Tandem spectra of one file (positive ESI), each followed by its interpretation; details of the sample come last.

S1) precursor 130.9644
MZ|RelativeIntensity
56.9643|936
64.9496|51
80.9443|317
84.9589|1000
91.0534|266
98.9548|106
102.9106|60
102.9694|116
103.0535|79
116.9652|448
Probably not a sample metabolite as such: calcium adduct ion, CaC2H3O4+. This scan alone may not settle the call. (p = 0.83). Eluted at 0.5 min.

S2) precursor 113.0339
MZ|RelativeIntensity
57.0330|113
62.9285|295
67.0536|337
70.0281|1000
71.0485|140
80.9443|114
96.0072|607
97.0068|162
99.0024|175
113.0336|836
Tentatively Uracil, O=c1cc[nH]c(=O)[nH]1 (C4H4N2O2, [M+H]+). Class: Diazines. (p = 0.58). Eluted at 0.4 min.
Annotated peaks: 57.0330 C3H5O+; 70.0281 C3H4NO+; 96.0072 C4H2NO2+; 113.0336 precursor
Possible structures for C4H4N2O2 [M+H]+ (probability): Uracil, O=c1cc[nH]c(=O)[nH]1: 58%; not listed: 42%

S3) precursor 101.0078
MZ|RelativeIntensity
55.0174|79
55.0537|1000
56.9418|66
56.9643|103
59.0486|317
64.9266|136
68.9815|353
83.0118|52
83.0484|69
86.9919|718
Mass differences fit CH4O to 68.9815. Eluted at 0.4 min.

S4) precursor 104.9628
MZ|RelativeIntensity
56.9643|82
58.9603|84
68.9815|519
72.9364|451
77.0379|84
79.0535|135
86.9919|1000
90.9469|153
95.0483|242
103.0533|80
Mass differences fit CH4O to 72.9364. Eluted at 0.4 min.

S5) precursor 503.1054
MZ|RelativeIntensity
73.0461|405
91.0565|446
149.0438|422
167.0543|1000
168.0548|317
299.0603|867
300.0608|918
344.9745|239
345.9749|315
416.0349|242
Reads as siloxane background ion. (p = 0.95). Eluted at 0.4 min.

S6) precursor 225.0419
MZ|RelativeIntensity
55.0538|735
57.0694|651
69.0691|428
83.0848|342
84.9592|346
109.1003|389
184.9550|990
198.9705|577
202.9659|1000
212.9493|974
Low-mass fragments fit 83.0848 C6H11+, 69.0691 C5H9+, 57.0694 C4H9+, 55.0538 C4H7+. Eluted at 0.4 min.

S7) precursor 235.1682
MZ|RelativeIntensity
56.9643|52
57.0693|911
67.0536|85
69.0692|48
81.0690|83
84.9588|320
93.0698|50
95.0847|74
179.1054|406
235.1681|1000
Tentatively 3,5-Ditert-butyl-4-hydroxybenzaldehyde, CC(C)(C)c1cc(C=O)cc(C(C)(C)C)c1O or a related isomer (C15H22O2, [M+H]+). (p = 0.53). Eluted at 0.5 min.
Annotated peaks: 57.0693 C4H9+; 67.0536 C5H7+; 69.0692 C5H9+; 81.0690 C6H9+; 93.0698 C7H9+; 95.0847 C7H11+; 179.1054 C11H15O2+; 235.1681 precursor
Possible structures for C15H22O2 [M+H]+ (probability): 3,5-Ditert-butyl-4-hydroxybenzaldehyde, CC(C)(C)c1cc(C=O)cc(C(C)(C)C)c1O: 36%; 3,5-Di-tert-butylsalicylaldehyde, CC(C)(C)c1cc(C=O)c(O)c(C(C)(C)C)c1: 12%; not listed: 52%

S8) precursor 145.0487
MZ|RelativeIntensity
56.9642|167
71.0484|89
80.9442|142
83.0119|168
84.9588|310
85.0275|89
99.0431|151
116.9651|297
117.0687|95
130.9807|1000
Tentative composition C6H9O4+. Some main peaks are unassigned, so the spectrum may be mixed. Eluted at 0.4 min.

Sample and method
Sample origin: Homo sapiens
Instrument: Orbitrap Fusion Lumos
Study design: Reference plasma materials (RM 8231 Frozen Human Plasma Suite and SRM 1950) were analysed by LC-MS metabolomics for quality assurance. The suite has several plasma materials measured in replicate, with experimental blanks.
Extract: cold ethanol protein precipitation
Method: C18 HSS T3, positive mode
Material: plasma (NIST SRM 1950)
Study: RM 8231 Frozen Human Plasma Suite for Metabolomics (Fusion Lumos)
